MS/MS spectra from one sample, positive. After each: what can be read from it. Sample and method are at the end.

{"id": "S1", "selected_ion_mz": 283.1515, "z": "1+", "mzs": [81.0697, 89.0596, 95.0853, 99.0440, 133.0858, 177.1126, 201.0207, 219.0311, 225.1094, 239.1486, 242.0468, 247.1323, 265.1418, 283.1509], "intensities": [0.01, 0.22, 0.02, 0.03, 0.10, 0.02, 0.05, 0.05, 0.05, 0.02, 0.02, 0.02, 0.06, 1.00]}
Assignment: Best ion formula, uncertain: C13H24NaO5+. This spectrum alone may not be enough to confirm it. (p = 0.61). It comes off at 1.7 min.
Peak assignments: 283.1509 C13H24NaO5+ precursor | 225.1094 C10H18NaO4+ (loss of C3H6O) | 177.1126 C8H17O4+ (loss of C5H7NaO) | 133.0858 C6H13O3+ (loss of C7H11NaO2) | 99.0440 C5H7O2+ (loss of C8H17NaO3) | 95.0853 C7H11+ (loss of C6H13NaO5) | 89.0596 C4H9O2+ (loss of C9H15NaO3) | 81.0697 C6H9+

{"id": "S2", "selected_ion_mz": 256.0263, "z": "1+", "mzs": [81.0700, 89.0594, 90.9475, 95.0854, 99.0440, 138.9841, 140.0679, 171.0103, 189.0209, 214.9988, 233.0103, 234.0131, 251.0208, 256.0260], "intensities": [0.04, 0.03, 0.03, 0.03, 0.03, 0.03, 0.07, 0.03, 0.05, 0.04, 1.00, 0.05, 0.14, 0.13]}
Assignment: Probably not a sample metabolite as such: iron adduct ion, FeC9H14NO4+. (p = 0.76). It comes off at 1.8 min.

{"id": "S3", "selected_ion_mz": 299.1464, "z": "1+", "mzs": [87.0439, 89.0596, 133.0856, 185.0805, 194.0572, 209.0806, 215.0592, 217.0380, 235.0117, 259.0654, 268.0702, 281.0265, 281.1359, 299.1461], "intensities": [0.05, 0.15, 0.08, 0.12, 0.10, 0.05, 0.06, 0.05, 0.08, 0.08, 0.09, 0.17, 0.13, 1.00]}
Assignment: Likely formula C13H24O6 ([M+Na]+, ion C13H24NaO6+). It comes off at 1.8 min.

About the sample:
Source given for the study: built environment
MS platform: Q Exactive
Study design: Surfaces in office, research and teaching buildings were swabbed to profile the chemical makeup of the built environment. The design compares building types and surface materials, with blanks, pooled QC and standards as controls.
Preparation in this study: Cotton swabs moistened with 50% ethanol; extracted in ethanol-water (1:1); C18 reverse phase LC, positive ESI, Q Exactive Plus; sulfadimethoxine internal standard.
Material: both metal part and wood surrounding (darkish area) surface swab
Method: C18 positive ESI Q Exactive Plus
Extract: 50% ethanol
Setting: research building
Surface location: MensRestroom_DoorHandle
Dataset: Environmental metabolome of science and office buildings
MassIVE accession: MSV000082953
